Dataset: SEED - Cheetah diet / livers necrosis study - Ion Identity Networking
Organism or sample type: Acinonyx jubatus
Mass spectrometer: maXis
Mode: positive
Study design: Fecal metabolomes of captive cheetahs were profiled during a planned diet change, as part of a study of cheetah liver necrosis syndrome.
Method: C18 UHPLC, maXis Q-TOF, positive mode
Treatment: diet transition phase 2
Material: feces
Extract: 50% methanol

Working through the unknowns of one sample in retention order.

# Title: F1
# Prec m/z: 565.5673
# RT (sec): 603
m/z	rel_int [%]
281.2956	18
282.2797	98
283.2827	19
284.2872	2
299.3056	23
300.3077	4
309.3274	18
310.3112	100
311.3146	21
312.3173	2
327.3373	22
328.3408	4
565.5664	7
Likely N-[2-(hexadecanoylamino)ethyl]octadecanamide, CCCCCCCCCCCCCCCCCC(=O)NCCNC(=O)CCCCCCCCCCCCCCC or a close isomer (C36H72N2O2, [M+H]+). Class: Fatty Acyls.
Candidates for C36H72N2O2 [M+H]+, with the chance of each: N-[2-(hexadecanoylamino)ethyl]octadecanamide, CCCCCCCCCCCCCCCCCC(=O)NCCNC(=O)CCCCCCCCCCCCCCC (73%) | other (27%)
Fragment ions: 281.2956: C18H37N2+ | 282.2797: C18H36NO+ | 299.3056: C18H39N2O+ | 309.3274: C20H41N2+ | 310.3112: C20H40NO+ | 327.3373: C20H43N2O+ | 565.5664: C36H73N2O2+ precursor

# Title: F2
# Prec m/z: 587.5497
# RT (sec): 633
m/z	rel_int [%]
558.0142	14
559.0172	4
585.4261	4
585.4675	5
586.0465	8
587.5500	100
Ion formula C36H72N2NaO2+; adduct and structure open. This ion alone may not settle the call.

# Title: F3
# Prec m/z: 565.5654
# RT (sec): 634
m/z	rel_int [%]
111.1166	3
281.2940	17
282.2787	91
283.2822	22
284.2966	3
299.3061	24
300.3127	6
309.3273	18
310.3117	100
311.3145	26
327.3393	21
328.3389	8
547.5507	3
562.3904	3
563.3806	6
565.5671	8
Likely N-[2-(hexadecanoylamino)ethyl]octadecanamide, CCCCCCCCCCCCCCCCCC(=O)NCCNC(=O)CCCCCCCCCCCCCCC or a close isomer (C36H72N2O2, [M+H]+). Class: Fatty Acyls.
Candidates for C36H72N2O2 [M+H]+, with the chance of each: N-[2-(hexadecanoylamino)ethyl]octadecanamide, CCCCCCCCCCCCCCCCCC(=O)NCCNC(=O)CCCCCCCCCCCCCCC (73%) | other (27%)
Fragment ions: 282.2787: C18H36NO+ | 299.3061: C18H39N2O+ | 309.3273: C20H41N2+ | 310.3117: C20H40NO+ | 565.5671: C36H73N2O2+ precursor

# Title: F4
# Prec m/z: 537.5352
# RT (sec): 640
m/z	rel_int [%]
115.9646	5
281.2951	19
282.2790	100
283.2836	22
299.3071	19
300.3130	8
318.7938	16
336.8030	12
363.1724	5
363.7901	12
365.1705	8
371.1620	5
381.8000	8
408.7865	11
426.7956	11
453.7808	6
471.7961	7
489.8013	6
[M+H]+ of C34H68N2O2; a weak lead is N-[2-(hexadecanoylamino)ethyl]hexadecanamide, CCCCCCCCCCCCCCCC(=O)NCCNC(=O)CCCCCCCCCCCCCCC or something close to it. Class: Fatty Acyls.
Candidates for C34H68N2O2 [M+H]+, with the chance of each: N-[2-(hexadecanoylamino)ethyl]hexadecanamide, CCCCCCCCCCCCCCCC(=O)NCCNC(=O)CCCCCCCCCCCCCCC (65%) | other (35%)
Fragment ions: 281.2951: C18H37N2+ | 282.2790: C18H36NO+ | 299.3071: C18H39N2O+

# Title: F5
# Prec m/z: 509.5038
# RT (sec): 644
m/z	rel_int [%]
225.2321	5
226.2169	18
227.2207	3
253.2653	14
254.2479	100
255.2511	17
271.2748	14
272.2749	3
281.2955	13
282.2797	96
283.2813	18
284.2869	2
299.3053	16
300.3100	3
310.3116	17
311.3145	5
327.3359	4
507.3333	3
[M+H]+ of C32H64N2O2; a weak lead is N-[2-(tetradecanoylamino)ethyl]hexadecanamide, CCCCCCCCCCCCCCCC(=O)NCCNC(=O)CCCCCCCCCCCCC or something close to it. Class: Fatty Acyls.
Candidates for C32H64N2O2 [M+H]+, with the chance of each: N-[2-(tetradecanoylamino)ethyl]hexadecanamide, CCCCCCCCCCCCCCCC(=O)NCCNC(=O)CCCCCCCCCCCCC (50%) | other (50%)
Fragment ions: 225.2321: C14H29N2+ | 226.2169: C14H28NO+ | 254.2479: C16H32NO+ | 271.2748: C16H35N2O+ | 281.2955: C18H37N2+ | 282.2797: C18H36NO+ | 299.3053: C18H39N2O+ | 310.3116: C20H40NO+

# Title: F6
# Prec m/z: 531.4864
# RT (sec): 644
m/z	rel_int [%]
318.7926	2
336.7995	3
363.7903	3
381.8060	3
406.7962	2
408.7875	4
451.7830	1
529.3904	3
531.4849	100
Ion formula C32H64N2NaO2+; adduct and structure open. This ion alone may not settle the call.

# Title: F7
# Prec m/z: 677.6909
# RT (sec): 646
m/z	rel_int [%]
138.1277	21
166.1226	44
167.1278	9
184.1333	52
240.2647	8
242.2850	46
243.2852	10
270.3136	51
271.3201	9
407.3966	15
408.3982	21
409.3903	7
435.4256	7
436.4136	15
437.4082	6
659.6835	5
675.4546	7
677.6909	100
By mass alone: 166.1226 C10H16NO+, 138.1277 C9H16N+.

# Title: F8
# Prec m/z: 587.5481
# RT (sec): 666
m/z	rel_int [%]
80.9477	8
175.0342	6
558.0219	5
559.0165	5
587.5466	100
Reads as inorganic or metal-containing ion. A better scan would help confirm this.

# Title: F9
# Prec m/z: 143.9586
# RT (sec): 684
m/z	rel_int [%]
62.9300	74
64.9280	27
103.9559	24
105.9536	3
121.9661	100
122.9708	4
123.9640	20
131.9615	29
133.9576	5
Reads as inorganic or metal-containing ion.

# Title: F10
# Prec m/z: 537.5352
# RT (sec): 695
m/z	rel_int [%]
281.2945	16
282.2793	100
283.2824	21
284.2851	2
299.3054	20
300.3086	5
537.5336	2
[M+H]+ of C34H68N2O2; a weak lead is N-[2-(hexadecanoylamino)ethyl]hexadecanamide, CCCCCCCCCCCCCCCC(=O)NCCNC(=O)CCCCCCCCCCCCCCC or something close to it. Class: Fatty Acyls.
Candidates for C34H68N2O2 [M+H]+, with the chance of each: N-[2-(hexadecanoylamino)ethyl]hexadecanamide, CCCCCCCCCCCCCCCC(=O)NCCNC(=O)CCCCCCCCCCCCCCC (68%) | other (32%)
Fragment ions: 281.2945: C18H37N2+ | 282.2793: C18H36NO+ | 299.3054: C18H39N2O+ | 537.5336: C34H69N2O2+ precursor

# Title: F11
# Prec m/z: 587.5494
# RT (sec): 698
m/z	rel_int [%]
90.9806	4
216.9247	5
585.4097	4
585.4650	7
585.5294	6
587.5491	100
Reads as inorganic or metal-containing ion. A better scan would help confirm this.

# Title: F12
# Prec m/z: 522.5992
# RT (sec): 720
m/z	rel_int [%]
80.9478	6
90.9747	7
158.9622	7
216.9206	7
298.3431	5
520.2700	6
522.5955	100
Reads as inorganic or metal-containing ion.

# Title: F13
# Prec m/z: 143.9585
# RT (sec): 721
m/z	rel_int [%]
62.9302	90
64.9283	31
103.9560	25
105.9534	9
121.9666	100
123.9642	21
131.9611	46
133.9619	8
Reads as inorganic or metal-containing ion.

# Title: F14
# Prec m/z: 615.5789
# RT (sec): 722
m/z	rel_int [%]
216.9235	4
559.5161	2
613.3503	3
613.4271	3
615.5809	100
Reads as inorganic or metal-containing ion. A better scan would help confirm this.

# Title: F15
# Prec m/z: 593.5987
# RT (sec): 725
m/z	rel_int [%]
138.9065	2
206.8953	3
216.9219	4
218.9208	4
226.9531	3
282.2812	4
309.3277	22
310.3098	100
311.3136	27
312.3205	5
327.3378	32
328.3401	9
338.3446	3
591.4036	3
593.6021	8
Ion formula probably C38H77N2O2+. This spectrum alone may not be enough to confirm it.
Candidates for C38H76N2O2 [M+H]+, with the chance of each: CCCCCCCCCCCCCCCCCC(=O)NCCNC(=O)CCCCCCCCCCCCCCCCC (52%) | N-(2-aminoethyl)-N-octadecanoyloctadecanamide, CCCCCCCCCCCCCCCCCC(=O)N(CCN)C(=O)CCCCCCCCCCCCCCCCC (3%) | other (45%)
Fragment ions: 309.3277: C20H41N2+ | 310.3098: C20H40NO+ | 327.3378: C20H43N2O+ | 593.6021: C38H77N2O2+ precursor

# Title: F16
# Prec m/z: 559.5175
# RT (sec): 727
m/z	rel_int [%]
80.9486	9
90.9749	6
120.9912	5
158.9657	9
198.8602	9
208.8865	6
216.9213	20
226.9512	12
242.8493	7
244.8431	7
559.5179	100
Reads as inorganic or metal-containing ion.

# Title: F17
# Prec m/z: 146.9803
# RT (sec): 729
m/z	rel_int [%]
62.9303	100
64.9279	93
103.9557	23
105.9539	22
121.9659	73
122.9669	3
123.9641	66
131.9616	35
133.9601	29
Reads as inorganic or metal-containing ion.

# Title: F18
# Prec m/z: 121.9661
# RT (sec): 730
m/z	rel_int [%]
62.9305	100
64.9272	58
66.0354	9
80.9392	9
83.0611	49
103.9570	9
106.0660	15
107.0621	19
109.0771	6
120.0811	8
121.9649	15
Reads as inorganic or metal-containing ion.

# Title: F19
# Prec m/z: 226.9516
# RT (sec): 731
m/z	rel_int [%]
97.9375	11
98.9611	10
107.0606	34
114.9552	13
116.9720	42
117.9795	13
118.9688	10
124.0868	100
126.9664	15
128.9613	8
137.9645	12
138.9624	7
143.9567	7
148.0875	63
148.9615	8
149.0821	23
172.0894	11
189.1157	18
Reads as inorganic or metal-containing ion. A better scan would help confirm this.

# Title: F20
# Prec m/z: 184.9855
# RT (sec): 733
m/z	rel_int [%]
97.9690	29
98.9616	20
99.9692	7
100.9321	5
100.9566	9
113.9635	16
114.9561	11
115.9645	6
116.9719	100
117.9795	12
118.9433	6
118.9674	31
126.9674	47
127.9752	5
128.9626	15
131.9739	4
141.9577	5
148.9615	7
Reads as inorganic or metal-containing ion.

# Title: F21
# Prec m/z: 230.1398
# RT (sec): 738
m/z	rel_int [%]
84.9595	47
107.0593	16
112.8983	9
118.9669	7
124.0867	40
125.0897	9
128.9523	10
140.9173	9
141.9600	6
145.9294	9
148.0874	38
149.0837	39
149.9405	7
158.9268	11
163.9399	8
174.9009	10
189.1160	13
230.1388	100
Ion formula probably C12H16N5+. A better scan would help confirm this.

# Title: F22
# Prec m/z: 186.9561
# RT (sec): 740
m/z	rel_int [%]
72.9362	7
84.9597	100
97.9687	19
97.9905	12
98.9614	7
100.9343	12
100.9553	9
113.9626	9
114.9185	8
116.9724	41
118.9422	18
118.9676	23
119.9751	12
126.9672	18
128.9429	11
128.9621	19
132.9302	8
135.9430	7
Reads as inorganic or metal-containing ion.

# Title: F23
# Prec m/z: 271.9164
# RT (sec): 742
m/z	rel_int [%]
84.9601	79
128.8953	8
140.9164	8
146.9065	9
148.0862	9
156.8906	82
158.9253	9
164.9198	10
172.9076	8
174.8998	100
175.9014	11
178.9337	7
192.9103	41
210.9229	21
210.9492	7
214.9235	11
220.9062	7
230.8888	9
Reads as inorganic or metal-containing ion.

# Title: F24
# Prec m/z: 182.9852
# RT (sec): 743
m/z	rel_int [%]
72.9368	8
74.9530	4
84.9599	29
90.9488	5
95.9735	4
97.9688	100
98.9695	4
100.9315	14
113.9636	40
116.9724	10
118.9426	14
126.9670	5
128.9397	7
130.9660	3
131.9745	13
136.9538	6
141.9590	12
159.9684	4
Reads as inorganic or metal-containing ion.
